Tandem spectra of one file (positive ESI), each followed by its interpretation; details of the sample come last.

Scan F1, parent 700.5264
559.5102 5 C37H67O3+
364.2614 24 C22H36O4+•
337.2742 100
313.2750 5 C19H37O3+
311.2592 6 C19H35O3+
279.2687 4
266.2847 8 C18H36N+
264.2688 5
135.1170 4
123.1175 5 C9H15+
121.1016 6 C9H13+
109.1018 8 C8H13+
107.0863 5 C8H11+
105.0704 4
97.1018 5 C7H13+
97.0656 4 C6H9O+
95.0862 21 C7H11+
93.0706 11 C7H9+
91.0549 5 C7H7+
83.0863 9 C6H11+
81.0706 29 C6H9+
79.0550 10 C6H7+
71.0862 4 C5H11+
69.0707 17 C5H9+
67.0551 27 C5H7+
57.0708 5 C4H9+
57.0344 5 C3H5O+
55.0551 13 C4H7+
The ion is C39H75NO7P+. Confidence 1.00. tR 242 s.

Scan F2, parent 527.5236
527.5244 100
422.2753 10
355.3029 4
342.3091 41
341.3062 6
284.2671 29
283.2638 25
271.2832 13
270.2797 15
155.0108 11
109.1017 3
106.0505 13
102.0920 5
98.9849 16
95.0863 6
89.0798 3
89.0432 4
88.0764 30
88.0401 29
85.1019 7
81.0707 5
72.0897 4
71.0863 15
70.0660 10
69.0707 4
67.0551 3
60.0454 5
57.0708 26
By mass alone: 109.1017 C8H13+, 106.0505 C3H8NO3+, 102.0920 C5H12NO+, 95.0863 C7H11+, 88.0764 C4H10NO+, 88.0401 C3H6NO2+, 85.1019 C6H13+, 81.0707 C6H9+, 71.0863 C5H11+, 70.0660 C4H8N+, 69.0707 C5H9+, 67.0551 C5H7+, 60.0454 C2H6NO+, 57.0708 C4H9+. Possible markers: 70.0660 (proline immonium). tR 217 s.

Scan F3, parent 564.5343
546.5254 14 C36H68NO2+ (loss of H2O)
434.7938 6
280.2640 11 C18H34NO+
262.2535 100 C18H32N+
230.2872 6
108.0811 6 C7H10N+
96.0814 7 C6H10N+
82.0659 18 C5H8N+
69.0707 7 C5H9+
67.0552 6 C5H7+
Tentatively the lipid Cer 36:2;O2 (C36H69NO3, [M+H]+). Confidence 0.64. tR 248 s.

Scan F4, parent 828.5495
828.5515 36 C46H80NNaO8P+ (precursor)
769.4784 54
645.4865 86
623.5084 5 C41H67O4+
184.0740 36
146.9822 73 C2H5NaO4P+
131.0859 6 C10H11+
129.0707 4
125.0005 11
119.0862 6 C9H11+
117.0704 8 C9H9+
109.1018 6 C8H13+
107.0861 3
105.0706 9 C8H9+
98.9849 3
95.0863 14 C7H11+
95.0501 4 C6H7O+
93.0705 10 C7H9+
91.0550 21 C7H7+
86.0972 100 C5H12N+
85.1020 5 C6H13+
83.0862 4 C6H11+
81.0707 13 C6H9+
79.0551 13 C6H7+
71.0863 10 C5H11+
71.0738 22
69.0706 5 C5H9+
67.0551 20 C5H7+
Likely formula C46H80NO8P ([M+Na]+, ion C46H80NNaO8P+). Confidence 0.84. tR 226 s.

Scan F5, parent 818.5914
800.5828 2
185.0776 4
184.0739 100 C5H15NO4P+
125.0003 21 C2H6O4P+
104.1076 3
98.9848 3
86.0972 32 C5H12N+
71.0738 4
60.0817 6 C3H10N+
Tentatively the lipid PC 36:2;O2 (C44H84NO10P, [M+H]+). Confidence 0.68. tR 205 s.

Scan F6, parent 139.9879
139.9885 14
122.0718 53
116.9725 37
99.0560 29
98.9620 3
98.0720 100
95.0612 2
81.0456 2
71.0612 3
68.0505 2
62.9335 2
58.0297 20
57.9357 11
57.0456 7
Not annotated. tR 224 s.

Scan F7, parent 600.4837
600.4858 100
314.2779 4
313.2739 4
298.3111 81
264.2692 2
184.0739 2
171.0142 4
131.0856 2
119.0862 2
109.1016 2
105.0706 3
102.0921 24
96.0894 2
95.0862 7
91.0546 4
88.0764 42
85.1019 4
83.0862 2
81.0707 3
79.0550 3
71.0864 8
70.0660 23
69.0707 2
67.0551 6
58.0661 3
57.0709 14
Tentative formulas, best first: C34H66NO7+, score 0.86. Under C34H66NO7+: peaks explained: 298.3111 C19H40NO+, 102.0921 C5H12NO+, 95.0862 C7H11+, 91.0546 C7H7+, 88.0764 C4H10NO+, 85.1019 C6H13+, 81.0707 C6H9+, 71.0864 C5H11+, 70.0660 C4H8N+, 67.0551 C5H7+, 57.0709 C4H9+. tR 215 s.

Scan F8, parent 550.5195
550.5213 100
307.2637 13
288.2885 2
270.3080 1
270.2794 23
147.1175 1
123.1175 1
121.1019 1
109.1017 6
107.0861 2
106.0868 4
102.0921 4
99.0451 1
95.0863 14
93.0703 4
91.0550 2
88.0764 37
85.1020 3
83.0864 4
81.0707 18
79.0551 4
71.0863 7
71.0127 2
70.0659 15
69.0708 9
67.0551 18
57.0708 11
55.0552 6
By mass alone: 109.1017 C8H13+, 107.0861 C8H11+, 106.0868 C4H12NO2+, 102.0921 C5H12NO+, 95.0863 C7H11+, 93.0703 C7H9+, 91.0550 C7H7+, 88.0764 C4H10NO+, 85.1020 C6H13+, 83.0864 C6H11+, 81.0707 C6H9+, 79.0551 C6H7+, 71.0863 C5H11+, 70.0659 C4H8N+, 69.0708 C5H9+, 67.0551 C5H7+, 57.0708 C4H9+, 55.0552 C4H7+. Possible markers: 70.0659 (proline immonium). tR 209 s.

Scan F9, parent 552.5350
552.5369 100 C35H70NO3+ (precursor)
309.2794 38 C20H37O2+
298.3112 1
288.2916 1
281.2482 2 C18H33O2+
270.2797 24 C17H36NO+
121.1017 1
109.1018 2 C8H13+
107.0862 1
106.0869 5 C4H12NO2+
105.0705 2 C8H9+
102.0920 4 C5H12NO+
99.0447 2 C5H7O2+
97.1017 3 C7H13+
95.0862 5 C7H11+
93.0706 3 C7H9+
88.0764 37 C4H10NO+
85.1020 4 C6H13+
83.0863 6 C6H11+
81.0707 5 C6H9+
79.0551 2 C6H7+
73.0293 1
71.0863 6 C5H11+
70.0660 15 C4H8N+
69.0707 11 C5H9+
67.0551 5 C5H7+
57.0708 11 C4H9+
55.0552 9 C4H7+
Best ion formula, uncertain: C35H70NO3+. Confidence 0.80. tR 217 s.

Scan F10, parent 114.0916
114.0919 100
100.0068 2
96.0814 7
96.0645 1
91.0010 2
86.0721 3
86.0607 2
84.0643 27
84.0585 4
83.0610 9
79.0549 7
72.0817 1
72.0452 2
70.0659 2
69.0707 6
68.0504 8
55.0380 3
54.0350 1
The ion is C6H12NO+. tR 239 s.

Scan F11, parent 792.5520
651.5361 100
607.5604 7
186.0784 6
185.0776 6
184.0739 78 C5H15NO4P+
145.1015 5 C11H13+
131.0861 10 C10H11+
129.0704 6 C10H9+
125.0004 15 C2H6O4P+
119.0861 9 C9H11+
117.0704 10 C9H9+
109.1018 8 C8H13+
107.0860 6 C8H11+
105.0704 14 C8H9+
97.1019 6 C7H13+
95.0862 19 C7H11+
93.0705 13 C7H9+
91.0550 34 C7H7+
86.0971 26 C5H12N+
85.1019 7 C6H13+
83.0863 8 C6H11+
81.0707 23 C6H9+
79.0550 21 C6H7+
71.0864 15 C5H11+
69.0707 9 C5H9+
67.0551 26 C5H7+
57.0708 23 C4H9+
55.0551 9 C4H7+
Best ion formula, uncertain: C45H79NO8P+. Confidence 0.85. tR 210 s.

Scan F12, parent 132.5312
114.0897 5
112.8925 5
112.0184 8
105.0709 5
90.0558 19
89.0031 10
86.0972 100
Unknown. tR 227 s.

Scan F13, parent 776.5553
635.5361 5
392.2933 18 C20H43NO4P+
390.2775 5 C20H41NO4P+
387.2893 16
385.2746 61
294.3166 6 C20H40N+
185.0779 5
184.0739 100 C5H15NO4P+
145.1016 4
133.1016 4 C10H13+
131.0860 7 C10H11+
125.0004 19 C2H6O4P+
121.1013 4 C9H13+
119.0861 9 C9H11+
117.0703 7 C9H9+
109.1016 5 C8H13+
107.0861 7 C8H11+
105.0706 16 C8H9+
95.0862 14 C7H11+
93.0706 18 C7H9+
91.0549 26 C7H7+
86.0972 32 C5H12N+
81.0707 20 C6H9+
79.0550 22 C6H7+
69.0707 7 C5H9+
67.0551 26 C5H7+
60.0816 6 C3H10N+
55.0552 8 C4H7+
Best ion formula, uncertain: C45H79NO7P+. Confidence 0.85. tR 223 s.

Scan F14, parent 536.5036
518.4954 15 C34H64NO2+ (loss of H2O)
500.4827 3
280.2648 10 C18H34NO+
262.2535 100 C18H32N+
250.2542 6 C17H32N+
107.0859 2
96.0812 3
95.0861 5 C7H11+
95.0736 2
93.0707 4
82.0659 16 C5H8N+
81.0706 6 C6H9+
79.0550 4 C6H7+
69.0706 3
67.0551 4 C5H7+
56.0503 4
55.0551 5 C4H7+
Tentatively the lipid Cer 34:2;O2 (C34H65NO3, [M+H]+). Confidence 0.52. tR 234 s.

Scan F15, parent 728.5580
365.3058 2
339.2900 6 C21H39O3+
337.2741 3
184.0739 100 C5H15NO4P+
125.0003 20 C2H6O4P+
98.9848 4
95.0862 3
86.0971 29 C5H12N+
81.0706 3
71.0737 3
69.0707 3
67.0551 3
60.0817 6 C3H10N+
Best ion formula, uncertain: C41H79NO7P+. Confidence 0.84. tR 217 s.

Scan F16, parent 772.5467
184.0739 100 C5H15NO4P+
125.0003 19 C2H6O4P+
104.1077 3
98.9848 3
86.0972 29 C5H12N+
71.0738 3
60.0817 5 C3H10N+
Probably PC 34:3;O, C42H78NO9P, as [M+H]+. Confidence 0.87. tR 207 s.

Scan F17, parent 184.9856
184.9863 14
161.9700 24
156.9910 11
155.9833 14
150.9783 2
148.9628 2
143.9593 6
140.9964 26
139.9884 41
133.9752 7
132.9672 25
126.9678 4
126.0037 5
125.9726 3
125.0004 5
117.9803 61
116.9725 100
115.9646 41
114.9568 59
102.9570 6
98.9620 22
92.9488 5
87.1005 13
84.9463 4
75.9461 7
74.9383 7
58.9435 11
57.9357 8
Reads as inorganic or metal-containing ion. Confidence 0.80. tR 214 s.

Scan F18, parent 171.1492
171.1497 100 C9H19N2O+ (precursor)
154.0739 2
130.0504 7
107.0860 2
94.0613 6
93.0580 5
93.0530 3
92.0499 6 C6H6N+ (loss of C3H13NO)
89.0717 78 C3H9N2O+ (loss of C6H10)
84.0451 11 C4H6NO+ (loss of C5H13N)
83.0863 24 C6H11+ (loss of C3H8N2O)
72.0452 84 C3H6NO+ (loss of C6H13N)
69.8804 2
69.0707 2
55.0552 13 C4H7+
Likely formula C9H18N2O ([M+H]+, ion C9H19N2O+). Confidence 0.88. tR 219 s.
Candidates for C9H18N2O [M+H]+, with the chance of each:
3-Cyclohexyl-1,1-dimethylurea, CN(C)C(=O)NC1CCCCC1 (0.27)
none of these (0.73)

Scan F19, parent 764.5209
623.5045 100
313.2740 6
185.0773 7
184.0739 39 C5H15NO4P+
145.1016 4
143.0863 4
133.1016 5 C10H13+
131.0860 11 C10H11+
129.0705 7 C10H9+
125.0003 9 C2H6O4P+
119.0861 8 C9H11+
117.0704 12 C9H9+
109.1017 8 C8H13+
107.0860 4 C8H11+
105.0705 15 C8H9+
95.0862 21 C7H11+
93.0706 14 C7H9+
91.0549 34 C7H7+
86.0972 13 C5H12N+
85.1019 8 C6H13+
83.0863 7 C6H11+
81.0707 21 C6H9+
79.0550 23 C6H7+
71.0864 14 C5H11+
69.0708 7 C5H9+
67.0551 28 C5H7+
57.0708 23 C4H9+
55.0552 8 C4H7+
The ion is C43H75NO8P+. Confidence 1.00. tR 229 s.

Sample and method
Organism: Mus musculus
MS platform: Q Exactive Plus
Treatment: influenza A virus infection
Method: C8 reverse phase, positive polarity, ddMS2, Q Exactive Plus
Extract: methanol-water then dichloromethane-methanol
Latitude and longitude as deposited: 35.19 N, 97.44 W
Material: lung tissue
Health: influenza
Study: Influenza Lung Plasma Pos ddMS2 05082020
